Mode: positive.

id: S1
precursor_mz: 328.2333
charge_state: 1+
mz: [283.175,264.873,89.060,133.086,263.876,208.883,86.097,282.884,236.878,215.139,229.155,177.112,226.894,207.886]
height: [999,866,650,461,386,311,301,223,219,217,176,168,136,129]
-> Best ion formula, uncertain: C14H34NO7+. tR 251 s.

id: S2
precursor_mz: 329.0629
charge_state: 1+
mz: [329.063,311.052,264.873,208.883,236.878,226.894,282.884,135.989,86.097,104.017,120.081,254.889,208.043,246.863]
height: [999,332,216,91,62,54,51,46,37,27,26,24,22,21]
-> Precursor loses H2O to 311.052. Fragments with one fitting formula: 120.081 C8H10N+, 86.097 C5H12N+. tR 251 s.

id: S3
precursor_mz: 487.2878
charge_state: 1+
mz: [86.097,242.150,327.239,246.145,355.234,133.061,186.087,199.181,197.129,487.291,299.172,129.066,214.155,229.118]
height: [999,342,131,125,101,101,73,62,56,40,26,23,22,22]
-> Likely formula C21H38N6O7 ([M+H]+, ion C21H39N6O7+). Estimated probability 0.89. tR 252 s.
Peak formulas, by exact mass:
m/z 487.291 C21H39N6O7+ precursor
m/z 355.234 C17H31N4O4+ loss of C4H8N2O3
m/z 327.239 C16H31N4O3+ loss of C5H8N2O4
m/z 246.145 C10H20N3O4+
m/z 242.150 C11H20N3O3+
m/z 199.181 C11H23N2O+
m/z 197.129 C10H17N2O2+
m/z 186.087 C7H12N3O3+
m/z 133.061 C4H9N2O3+
m/z 86.097 C5H12N+

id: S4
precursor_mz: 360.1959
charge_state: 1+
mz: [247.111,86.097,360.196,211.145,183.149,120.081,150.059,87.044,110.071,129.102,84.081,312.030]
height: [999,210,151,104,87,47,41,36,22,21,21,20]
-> [M+H]+ of C16H29N3O4S; a weak lead is Ile-Pro-Met, CCC(C)C(N)C(=O)N1CCCC1C(=O)NC(CCSC)C(=O)O or something close to it. Estimated probability 0.52. tR 253 s.
Structure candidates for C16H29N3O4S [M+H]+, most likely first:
Ile-Pro-Met, CCC(C)C(N)C(=O)N1CCCC1C(=O)NC(CCSC)C(=O)O: 0.24
Leu-Pro-Met, CSCCC(NC(=O)C1CCCN1C(=O)C(N)CC(C)C)C(=O)O: 0.08
something else: 0.68
Peak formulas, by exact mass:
m/z 360.196 C16H30N3O4S+ precursor
m/z 247.111 C10H19N2O3S+ loss of C6H11NO
m/z 211.145 C11H19N2O2+ loss of C5H11NO2S
m/z 183.149 C10H19N2O+ loss of C6H11NO3S
m/z 150.059 C5H12NO2S+
m/z 120.081 C8H10N+
m/z 86.097 C5H12N+

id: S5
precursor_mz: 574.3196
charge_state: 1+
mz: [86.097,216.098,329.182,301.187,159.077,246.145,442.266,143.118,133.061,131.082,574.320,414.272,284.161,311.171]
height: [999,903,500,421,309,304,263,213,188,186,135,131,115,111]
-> Likely formula C24H43N7O9 ([M+H]+, ion C24H44N7O9+). Estimated probability 0.76. tR 253 s.
Peak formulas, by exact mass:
m/z 574.320 C24H44N7O9+ precursor
m/z 442.266 C20H36N5O6+ loss of C4H8N2O3
m/z 301.187 C13H25N4O4+
m/z 246.145 C10H20N3O4+
m/z 216.098 C8H14N3O4+
m/z 159.077 C6H11N2O3+
m/z 143.118 C7H15N2O+
m/z 133.061 C4H9N2O3+
m/z 131.082 C5H11N2O2+
m/z 86.097 C5H12N+

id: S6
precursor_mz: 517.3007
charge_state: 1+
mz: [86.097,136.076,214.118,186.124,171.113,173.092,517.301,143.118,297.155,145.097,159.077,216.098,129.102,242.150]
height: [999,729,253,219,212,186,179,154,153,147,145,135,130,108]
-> Fragments with one fitting formula: 173.092 C7H13N2O3+, 171.113 C8H15N2O2+, 159.077 C6H11N2O3+, 145.097 C6H13N2O2+, 143.118 C7H15N2O+, 86.097 C5H12N+. tR 253 s.

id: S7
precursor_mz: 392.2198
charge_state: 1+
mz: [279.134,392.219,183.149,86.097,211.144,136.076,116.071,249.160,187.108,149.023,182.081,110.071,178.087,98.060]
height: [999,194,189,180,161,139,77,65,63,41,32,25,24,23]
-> [M+H]+ of C20H29N3O5; a weak lead is Ile-Pro-Tyr, CCC(C)C(N)C(=O)N1CCCC1C(=O)NC(Cc1ccc(O)cc1)C(=O)O or something close to it. Estimated probability 0.52. tR 254 s.
Structure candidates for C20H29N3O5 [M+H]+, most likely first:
Ile-Pro-Tyr, CCC(C)C(N)C(=O)N1CCCC1C(=O)NC(Cc1ccc(O)cc1)C(=O)O: 0.19
Leu-Pro-Tyr, CC(C)CC(N)C(=O)N1CCCC1C(=O)NC(Cc1ccc(O)cc1)C(=O)O: 0.18
something else: 0.63
Peak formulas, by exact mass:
m/z 392.219 C20H30N3O5+ precursor
m/z 279.134 C14H19N2O4+ loss of C6H11NO
m/z 249.160 C14H21N2O2+ loss of C6H9NO3
m/z 211.144 C11H19N2O2+ loss of C9H11NO3
m/z 187.108 C8H15N2O3+
m/z 183.149 C10H19N2O+
m/z 149.023 C8H5O3+
m/z 136.076 C8H10NO+
m/z 116.071 C5H10NO2+
m/z 86.097 C5H12N+

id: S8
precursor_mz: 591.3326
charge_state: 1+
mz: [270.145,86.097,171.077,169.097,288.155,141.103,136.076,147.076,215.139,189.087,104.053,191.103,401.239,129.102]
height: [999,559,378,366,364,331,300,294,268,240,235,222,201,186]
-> Fragments with one fitting formula: 171.077 C7H11N2O3+, 147.076 C5H11N2O3+, 141.103 C7H13N2O+, 136.076 C8H10NO+, 86.097 C5H12N+. tR 255 s.

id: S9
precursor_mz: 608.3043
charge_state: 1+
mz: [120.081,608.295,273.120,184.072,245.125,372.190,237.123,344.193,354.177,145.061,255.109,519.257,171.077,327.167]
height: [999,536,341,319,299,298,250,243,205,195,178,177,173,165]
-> Fragments with one fitting formula: 145.061 C5H9N2O3+, 120.081 C8H10N+. tR 255 s.

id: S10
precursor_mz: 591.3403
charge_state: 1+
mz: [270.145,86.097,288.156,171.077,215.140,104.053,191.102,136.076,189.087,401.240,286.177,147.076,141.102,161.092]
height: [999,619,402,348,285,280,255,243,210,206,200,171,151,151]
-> Tentative formulas, best first: C30H47N4O8+ 0.13. Fragments with one fitting formula: 171.077 C7H11N2O3+, 161.092 C6H13N2O3+, 147.076 C5H11N2O3+, 141.102 C7H13N2O+, 136.076 C8H10NO+, 86.097 C5H12N+. tR 255 s.

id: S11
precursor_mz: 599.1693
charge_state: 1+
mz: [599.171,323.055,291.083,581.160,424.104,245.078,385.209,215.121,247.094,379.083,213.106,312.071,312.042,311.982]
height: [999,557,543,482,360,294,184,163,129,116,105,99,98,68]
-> Tentative formulas, best first: C21H35N4O12S2+ 0.23. Precursor loses H2O to 581.160. tR 256 s.

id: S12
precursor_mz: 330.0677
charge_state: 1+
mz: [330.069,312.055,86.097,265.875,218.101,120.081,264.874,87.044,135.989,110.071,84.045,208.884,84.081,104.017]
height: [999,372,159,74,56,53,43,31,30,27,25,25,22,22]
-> Fragments with one fitting formula: 120.081 C8H10N+, 110.071 C5H8N3+, 87.044 C4H7O2+, 86.097 C5H12N+, 84.081 C5H10N+, 84.045 C4H6NO+. tR 256 s.

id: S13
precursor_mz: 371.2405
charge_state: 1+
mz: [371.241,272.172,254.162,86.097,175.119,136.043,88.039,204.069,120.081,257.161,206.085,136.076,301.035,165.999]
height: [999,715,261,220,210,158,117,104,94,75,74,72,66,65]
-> [M+H]+ of C16H30N6O4; a weak lead is Pro-Arg-Val, CC(C)C(NC(=O)C(CCCN=C(N)N)NC(=O)C1CCCN1)C(=O)O or something close to it. Estimated probability 0.50. tR 256 s.
Structure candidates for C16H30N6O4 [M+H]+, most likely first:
Pro-Arg-Val, CC(C)C(NC(=O)C(CCCN=C(N)N)NC(=O)C1CCCN1)C(=O)O: 0.37
something else: 0.63
Peak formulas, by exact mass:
m/z 371.241 C16H31N6O4+ precursor
m/z 272.172 C11H22N5O3+ loss of C5H9NO
m/z 257.161 C11H21N4O3+ loss of C5H10N2O
m/z 254.162 C11H20N5O2+ loss of C5H11NO2
m/z 204.069 C14H8N2+•
m/z 175.119 C6H15N4O2+ loss of C10H16N2O2
m/z 136.076 C8H10NO+
m/z 120.081 C8H10N+
m/z 88.039 C3H6NO2+
m/z 86.097 C5H12N+

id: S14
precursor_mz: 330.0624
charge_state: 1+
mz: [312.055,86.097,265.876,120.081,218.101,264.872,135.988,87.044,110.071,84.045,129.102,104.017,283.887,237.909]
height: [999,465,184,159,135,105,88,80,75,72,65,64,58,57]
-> Fragments with one fitting formula: 120.081 C8H10N+, 87.044 C4H7O2+, 86.097 C5H12N+, 84.045 C4H6NO+. tR 257 s.

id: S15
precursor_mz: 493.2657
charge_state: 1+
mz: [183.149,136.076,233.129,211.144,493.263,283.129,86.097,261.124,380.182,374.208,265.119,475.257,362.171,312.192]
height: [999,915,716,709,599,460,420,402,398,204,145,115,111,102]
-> Tentative formulas, best first: C24H37N4O7+ 0.31. Precursor loses H2O to 475.257. Fragments with one fitting formula: 136.076 C8H10NO+, 86.097 C5H12N+. tR 257 s.

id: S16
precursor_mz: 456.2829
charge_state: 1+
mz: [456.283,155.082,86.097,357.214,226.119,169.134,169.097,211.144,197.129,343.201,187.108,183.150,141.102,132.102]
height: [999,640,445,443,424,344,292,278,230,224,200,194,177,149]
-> Likely formula C21H37N5O6 ([M+H]+, ion C21H38N5O6+). Estimated probability 0.77. tR 259 s.
Peak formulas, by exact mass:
m/z 456.283 C21H38N5O6+ precursor
m/z 357.214 C16H29N4O5+ loss of C5H9NO
m/z 226.119 C10H16N3O3+
m/z 211.144 C11H19N2O2+
m/z 197.129 C10H17N2O2+
m/z 187.108 C8H15N2O3+
m/z 183.150 C10H19N2O+
m/z 169.134 C9H17N2O+
m/z 169.097 C8H13N2O2+
m/z 155.082 C7H11N2O2+
m/z 141.102 C7H13N2O+
m/z 132.102 C6H14NO2+
m/z 86.097 C5H12N+

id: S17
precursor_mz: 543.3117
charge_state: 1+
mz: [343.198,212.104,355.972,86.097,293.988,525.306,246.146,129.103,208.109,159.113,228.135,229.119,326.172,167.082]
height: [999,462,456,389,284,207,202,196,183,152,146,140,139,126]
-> Best ion formula, uncertain: C24H43N6O8+. This scan alone may not settle the call. Estimated probability 0.70. tR 261 s.
Peak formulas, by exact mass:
m/z 525.306 C24H41N6O7+ loss of H2O
m/z 343.198 C15H27N4O5+
m/z 326.172 C15H24N3O5+
m/z 246.146 C10H20N3O4+
m/z 228.135 C10H18N3O3+
m/z 208.109 C10H14N3O2+
m/z 167.082 C8H11N2O2+
m/z 159.113 C7H15N2O2+
m/z 129.103 C6H13N2O+
m/z 86.097 C5H12N+

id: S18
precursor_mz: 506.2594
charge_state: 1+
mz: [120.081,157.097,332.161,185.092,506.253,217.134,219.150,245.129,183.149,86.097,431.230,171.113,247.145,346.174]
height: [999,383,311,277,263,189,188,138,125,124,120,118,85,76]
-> Best ion formula, uncertain: C22H37N5NaO7+. This ion alone may not settle the call. Estimated probability 0.72. tR 263 s.
Peak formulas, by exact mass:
m/z 506.253 C22H37N5NaO7+ precursor
m/z 431.230 C22H31N4O5+ loss of H6NNaO2
m/z 245.129 C14H17N2O2+
m/z 219.150 C13H19N2O+
m/z 217.134 C13H17N2O+
m/z 185.092 C8H13N2O3+
m/z 183.149 C10H19N2O+
m/z 171.113 C8H15N2O2+
m/z 157.097 C7H13N2O2+
m/z 120.081 C8H10N+
m/z 86.097 C5H12N+

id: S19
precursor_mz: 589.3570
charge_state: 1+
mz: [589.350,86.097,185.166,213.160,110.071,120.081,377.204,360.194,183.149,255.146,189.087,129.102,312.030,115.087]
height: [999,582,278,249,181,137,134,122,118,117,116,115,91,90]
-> Tentative formulas, best first: C26H49N6O9+ 0.10. Fragments with one fitting formula: 129.102 C6H13N2O+, 120.081 C8H10N+, 115.087 C5H11N2O+, 110.071 C5H8N3+, 86.097 C5H12N+. tR 264 s.

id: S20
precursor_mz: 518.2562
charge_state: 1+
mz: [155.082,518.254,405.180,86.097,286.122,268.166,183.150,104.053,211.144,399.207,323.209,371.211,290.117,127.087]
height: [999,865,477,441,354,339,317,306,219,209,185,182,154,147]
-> Fragments with one fitting formula: 155.082 C7H11N2O2+, 127.087 C6H11N2O+, 86.097 C5H12N+. tR 264 s.

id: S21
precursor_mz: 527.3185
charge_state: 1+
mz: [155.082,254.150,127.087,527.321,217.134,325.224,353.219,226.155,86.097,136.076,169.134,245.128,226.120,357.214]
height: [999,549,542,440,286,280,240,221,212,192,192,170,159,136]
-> Best ion formula, uncertain: C24H43N6O7+. This ion alone may not settle the call. Estimated probability 0.76. tR 269 s.
Peak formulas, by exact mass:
m/z 527.321 C24H43N6O7+ precursor
m/z 357.214 C16H29N4O5+ loss of C8H14N2O2
m/z 353.219 C17H29N4O4+ loss of C7H14N2O3
m/z 254.150 C12H20N3O3+
m/z 245.128 C14H17N2O2+
m/z 226.155 C11H20N3O2+
m/z 226.120 C10H16N3O3+
m/z 217.134 C13H17N2O+
m/z 169.134 C9H17N2O+
m/z 155.082 C7H11N2O2+
m/z 136.076 C8H10NO+
m/z 127.087 C6H11N2O+
m/z 86.097 C5H12N+

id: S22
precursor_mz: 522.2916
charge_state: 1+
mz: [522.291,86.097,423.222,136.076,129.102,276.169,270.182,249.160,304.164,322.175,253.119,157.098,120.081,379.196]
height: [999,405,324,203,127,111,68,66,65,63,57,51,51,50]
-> Likely formula C23H41N5O7 ([M+Na]+, ion C23H41N5NaO7+). This ion alone may not settle the call. Estimated probability 0.86. tR 270 s.
Peak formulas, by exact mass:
m/z 522.291 C23H41N5NaO7+ precursor
m/z 423.222 C18H32N4NaO6+ loss of C5H9NO
m/z 379.196 C16H28N4NaO5+ loss of C7H13NO2
m/z 276.169 C13H23N3NaO2+
m/z 157.098 C7H13N2O2+
m/z 136.076 C8H10NO+
m/z 129.102 C6H13N2O+
m/z 120.081 C8H10N+
m/z 86.097 C5H12N+

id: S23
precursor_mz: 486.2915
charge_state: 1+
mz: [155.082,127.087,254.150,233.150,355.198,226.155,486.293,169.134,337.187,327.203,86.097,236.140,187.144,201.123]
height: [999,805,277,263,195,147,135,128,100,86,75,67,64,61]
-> Likely formula C22H39N5O7 ([M+H]+, ion C22H40N5O7+). Estimated probability 0.77. tR 270 s.
Peak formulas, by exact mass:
m/z 486.293 C22H40N5O7+ precursor
m/z 355.198 C16H27N4O5+ loss of C6H13NO2
m/z 337.187 C16H25N4O4+ loss of C6H15NO3
m/z 327.203 C15H27N4O4+ loss of C7H13NO3
m/z 254.150 C12H20N3O3+
m/z 236.140 C12H18N3O2+
m/z 233.150 C10H21N2O4+
m/z 226.155 C11H20N3O2+
m/z 201.123 C9H17N2O3+
m/z 187.144 C9H19N2O2+
m/z 169.134 C9H17N2O+
m/z 155.082 C7H11N2O2+
m/z 127.087 C6H11N2O+
m/z 86.097 C5H12N+

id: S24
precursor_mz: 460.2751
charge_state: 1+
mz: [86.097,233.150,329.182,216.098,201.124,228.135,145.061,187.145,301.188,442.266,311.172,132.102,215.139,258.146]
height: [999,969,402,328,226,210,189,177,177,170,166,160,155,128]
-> Likely formula C20H37N5O7 ([M+H]+, ion C20H38N5O7+). Estimated probability 0.90. tR 271 s.
Peak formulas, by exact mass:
m/z 442.266 C20H36N5O6+ loss of H2O
m/z 329.182 C14H25N4O5+ loss of C6H13NO2
m/z 311.172 C14H23N4O4+ loss of C6H15NO3
m/z 301.188 C13H25N4O4+ loss of C7H13NO3
m/z 258.146 C11H20N3O4+
m/z 233.150 C10H21N2O4+
m/z 228.135 C10H18N3O3+
m/z 216.098 C8H14N3O4+
m/z 215.139 C10H19N2O3+
m/z 201.124 C9H17N2O3+
m/z 187.145 C9H19N2O2+
m/z 145.061 C5H9N2O3+
m/z 132.102 C6H14NO2+
m/z 86.097 C5H12N+

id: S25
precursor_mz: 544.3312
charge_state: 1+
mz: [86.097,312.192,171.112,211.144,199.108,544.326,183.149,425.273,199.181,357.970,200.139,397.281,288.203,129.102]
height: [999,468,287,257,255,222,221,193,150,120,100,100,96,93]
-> Fragments with one fitting formula: 129.102 C6H13N2O+, 86.097 C5H12N+. tR 271 s.

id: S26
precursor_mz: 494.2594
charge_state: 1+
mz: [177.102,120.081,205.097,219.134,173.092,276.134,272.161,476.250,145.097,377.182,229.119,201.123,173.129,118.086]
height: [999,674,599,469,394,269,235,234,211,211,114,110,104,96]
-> Likely formula C23H35N5O7 ([M+H]+, ion C23H36N5O7+). Estimated probability 0.83. tR 272 s.
Structure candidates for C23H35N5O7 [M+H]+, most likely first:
CC(NC(=O)C(Cc1ccccc1)NC(=O)CN)C(=O)NC(C(=O)NC(C(=O)O)C(C)C)C(C)O (in silico): 0.15
something else: 0.85
Peak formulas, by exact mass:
m/z 476.250 C23H34N5O6+ loss of H2O
m/z 377.182 C18H25N4O5+ loss of C5H11NO2
m/z 276.134 C14H18N3O3+
m/z 272.161 C12H22N3O4+
m/z 229.119 C10H17N2O4+
m/z 219.134 C9H19N2O4+
m/z 205.097 C11H13N2O2+
m/z 201.123 C9H17N2O3+
m/z 177.102 C10H13N2O+
m/z 173.129 C8H17N2O2+
m/z 173.092 C7H13N2O3+
m/z 145.097 C6H13N2O2+
m/z 120.081 C8H10N+
m/z 118.086 C5H12NO2+

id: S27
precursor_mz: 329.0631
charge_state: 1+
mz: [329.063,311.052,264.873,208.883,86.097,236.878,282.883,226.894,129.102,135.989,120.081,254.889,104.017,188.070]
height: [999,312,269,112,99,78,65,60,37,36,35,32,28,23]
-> Precursor loses H2O to 311.052. Fragments with one fitting formula: 120.081 C8H10N+, 86.097 C5H12N+. tR 273 s.

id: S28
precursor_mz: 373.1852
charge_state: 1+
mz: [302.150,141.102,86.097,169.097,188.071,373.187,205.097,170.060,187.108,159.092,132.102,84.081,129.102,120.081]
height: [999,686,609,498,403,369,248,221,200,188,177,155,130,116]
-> [M+H]+ of C19H24N4O4; a weak lead is CC(N)C(=O)N1CCCC1C(=O)NC(Cc1c[nH]c2ccccc12)C(=O)O or something close to it. Estimated probability 0.70. tR 273 s.
Structure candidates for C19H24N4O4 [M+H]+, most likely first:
CC(N)C(=O)N1CCCC1C(=O)NC(Cc1c[nH]c2ccccc12)C(=O)O: 0.70
something else: 0.30
Peak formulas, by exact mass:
m/z 373.187 C19H25N4O4+ precursor
m/z 302.150 C16H20N3O3+ loss of C3H5NO
m/z 205.097 C11H13N2O2+ loss of C8H12N2O2
m/z 188.071 C11H10NO2+ loss of C8H15N3O2
m/z 187.108 C8H15N2O3+ loss of C11H10N2O
m/z 170.060 C11H8NO+
m/z 169.097 C8H13N2O2+
m/z 159.092 C10H11N2+
m/z 141.102 C7H13N2O+
m/z 132.102 C6H14NO2+
m/z 129.102 C6H13N2O+
m/z 120.081 C8H10N+
m/z 86.097 C5H12N+
m/z 84.081 C5H10N+

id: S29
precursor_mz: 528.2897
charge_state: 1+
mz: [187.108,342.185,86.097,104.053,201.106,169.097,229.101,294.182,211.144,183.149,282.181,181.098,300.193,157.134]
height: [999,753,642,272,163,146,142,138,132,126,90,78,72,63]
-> Tentative formulas, best first: C29H42N3O4S+ 0.16. Fragments with one fitting formula: 86.097 C5H12N+. tR 274 s.

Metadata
Organism: Escherichia coli
Instrument: Q Exactive
Material: culture extract
Method: chelomics
Strain: Nissle
Treatment: domoic acid
Title: 01212021 Chelomics-versus-native-metabolomics benchmarking data
